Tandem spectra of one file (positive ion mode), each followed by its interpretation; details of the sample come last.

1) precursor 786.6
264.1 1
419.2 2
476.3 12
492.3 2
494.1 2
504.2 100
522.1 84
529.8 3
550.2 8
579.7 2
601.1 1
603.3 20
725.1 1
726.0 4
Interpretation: Best ion formula, uncertain: C44H85NO8P+. Elutes at 24.8 min.

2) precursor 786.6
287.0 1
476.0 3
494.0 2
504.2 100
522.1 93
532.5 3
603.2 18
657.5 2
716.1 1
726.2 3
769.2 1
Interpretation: Best ion formula, uncertain: C44H85NO8P+. Elutes at 24.9 min.

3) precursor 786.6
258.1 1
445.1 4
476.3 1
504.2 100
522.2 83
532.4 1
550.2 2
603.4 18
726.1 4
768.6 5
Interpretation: Best ion formula, uncertain: C44H85NO8P+. Elutes at 24.9 min.

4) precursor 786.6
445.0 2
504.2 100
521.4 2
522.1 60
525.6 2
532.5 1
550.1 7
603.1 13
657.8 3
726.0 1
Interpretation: Best ion formula, uncertain: C44H85NO8P+. Elutes at 25.0 min.

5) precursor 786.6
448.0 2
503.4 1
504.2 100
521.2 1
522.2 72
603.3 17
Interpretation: Best ion formula, uncertain: C44H85NO8P+. Elutes at 25.0 min.

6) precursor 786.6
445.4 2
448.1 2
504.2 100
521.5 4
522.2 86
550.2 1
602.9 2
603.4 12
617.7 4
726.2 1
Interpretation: Best ion formula, uncertain: C44H85NO8P+. Elutes at 25.1 min.

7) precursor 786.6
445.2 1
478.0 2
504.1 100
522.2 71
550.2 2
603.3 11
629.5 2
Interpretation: Best ion formula, uncertain: C44H85NO8P+. Elutes at 25.1 min.

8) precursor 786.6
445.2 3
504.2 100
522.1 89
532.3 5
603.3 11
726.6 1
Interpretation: Best ion formula, uncertain: C44H85NO8P+. Elutes at 25.1 min.

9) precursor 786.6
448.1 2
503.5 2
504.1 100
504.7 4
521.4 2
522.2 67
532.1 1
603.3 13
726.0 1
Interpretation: Best ion formula, uncertain: C44H85NO8P+. Elutes at 25.2 min.

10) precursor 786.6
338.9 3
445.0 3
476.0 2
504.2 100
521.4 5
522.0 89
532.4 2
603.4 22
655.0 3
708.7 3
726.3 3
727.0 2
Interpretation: Best ion formula, uncertain: C44H85NO8P+. A better scan would help confirm this. Elutes at 25.2 min.

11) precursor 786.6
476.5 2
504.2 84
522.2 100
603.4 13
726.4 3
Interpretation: Best ion formula, uncertain: C44H85NO8P+. Elutes at 25.3 min.

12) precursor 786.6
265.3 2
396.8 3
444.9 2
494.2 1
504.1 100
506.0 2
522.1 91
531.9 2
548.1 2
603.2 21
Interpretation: Best ion formula, uncertain: C44H85NO8P+. Elutes at 25.3 min.

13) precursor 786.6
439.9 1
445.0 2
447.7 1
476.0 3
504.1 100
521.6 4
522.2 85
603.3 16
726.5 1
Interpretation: Best ion formula, uncertain: C44H85NO8P+. Elutes at 25.3 min.

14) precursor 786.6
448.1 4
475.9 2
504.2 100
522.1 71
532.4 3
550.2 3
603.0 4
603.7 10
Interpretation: Best ion formula, uncertain: C44H85NO8P+. Elutes at 25.3 min.

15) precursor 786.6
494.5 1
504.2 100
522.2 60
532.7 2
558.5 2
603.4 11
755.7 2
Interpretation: Best ion formula, uncertain: C44H85NO8P+. Elutes at 25.4 min.

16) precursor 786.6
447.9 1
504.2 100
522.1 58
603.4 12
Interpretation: Best ion formula, uncertain: C44H85NO8P+. A better scan would help confirm this. Elutes at 25.5 min.

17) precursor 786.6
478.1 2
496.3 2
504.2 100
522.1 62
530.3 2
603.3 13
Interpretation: Best ion formula, uncertain: C44H85NO8P+. Elutes at 25.6 min.

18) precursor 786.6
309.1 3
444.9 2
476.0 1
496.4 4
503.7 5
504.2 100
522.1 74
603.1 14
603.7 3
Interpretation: Best ion formula, uncertain: C44H85NO8P+. Elutes at 25.6 min.

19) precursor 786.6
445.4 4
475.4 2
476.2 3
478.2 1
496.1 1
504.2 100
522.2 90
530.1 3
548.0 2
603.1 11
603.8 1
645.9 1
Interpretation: Best ion formula, uncertain: C44H85NO8P+. A better scan would help confirm this. Elutes at 25.6 min.

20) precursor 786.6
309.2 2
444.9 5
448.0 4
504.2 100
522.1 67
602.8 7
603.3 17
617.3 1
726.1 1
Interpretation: Best ion formula, uncertain: C44H85NO8P+. A better scan would help confirm this. Elutes at 25.7 min.

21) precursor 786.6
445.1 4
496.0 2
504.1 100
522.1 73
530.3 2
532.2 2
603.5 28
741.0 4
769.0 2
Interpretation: Best ion formula, uncertain: C44H85NO8P+. Elutes at 25.7 min.

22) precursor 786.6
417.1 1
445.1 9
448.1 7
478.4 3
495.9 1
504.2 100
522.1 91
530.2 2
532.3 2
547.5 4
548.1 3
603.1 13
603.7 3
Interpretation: Best ion formula, uncertain: C44H85NO8P+. A better scan would help confirm this. Elutes at 25.7 min.

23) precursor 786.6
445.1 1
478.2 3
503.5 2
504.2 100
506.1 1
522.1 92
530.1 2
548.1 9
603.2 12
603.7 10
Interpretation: Best ion formula, uncertain: C44H85NO8P+. Elutes at 25.8 min.

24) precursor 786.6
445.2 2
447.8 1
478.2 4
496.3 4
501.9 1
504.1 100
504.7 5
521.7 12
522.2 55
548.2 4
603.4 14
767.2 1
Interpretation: Best ion formula, uncertain: C44H85NO8P+. A better scan would help confirm this. Elutes at 25.8 min.

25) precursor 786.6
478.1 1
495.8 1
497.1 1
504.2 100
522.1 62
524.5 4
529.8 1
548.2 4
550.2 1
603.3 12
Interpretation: Best ion formula, uncertain: C44H85NO8P+. A better scan would help confirm this. Elutes at 25.9 min.

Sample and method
Organism or sample type: Homo sapiens
Preparation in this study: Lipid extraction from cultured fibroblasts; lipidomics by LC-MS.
Genotype: PEX3 knockdown
Material: fibroblast cells
Treatment: human cytomegalovirus infection
Project: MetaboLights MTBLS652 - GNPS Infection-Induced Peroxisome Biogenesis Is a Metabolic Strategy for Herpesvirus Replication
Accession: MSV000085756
